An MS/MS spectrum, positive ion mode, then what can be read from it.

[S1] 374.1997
s (>40%) at m/z 139.0379 [C7H7O3+]	149.0955 [C10H13O+].
m (10-40%) at m/z 91.0510	93.0694 [C7H9+]	107.0842	119.0842	121.1004 [C9H13+]	126.0218 [C2H8NO3S+]	131.0818	135.1143	147.1195 [C8H19S+]	151.9881	159.1215	161.1344	171.1176 [C13H15+]	177.0594 [C10H11NS+•]	185.1270	209.1155	239.1784	249.1881 [C13H29O2S+]	355.2660.
w (<10%) at m/z 94.0714	95.0840	98.0331	121.0620	123.0834	137.0953 [C9H13O+]	139.0643	145.0999	178.0539 [C6H12NO3S+]	179.1438 [C12H19O+]	190.0654	201.0898 [C13H13O2+]	201.2056	212.1451 [C12H22NS+]	237.1178.
Result: Best ion formula, uncertain: C18H32NO5S+. Confidence 0.54. RT = 147 s

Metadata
Sample origin: Mus musculus
Instrument: impact
Genotype: ApoE knockout
Material: feces
Title: ApoE-Knockout Mice Hypoxia Antibiotics
MassIVE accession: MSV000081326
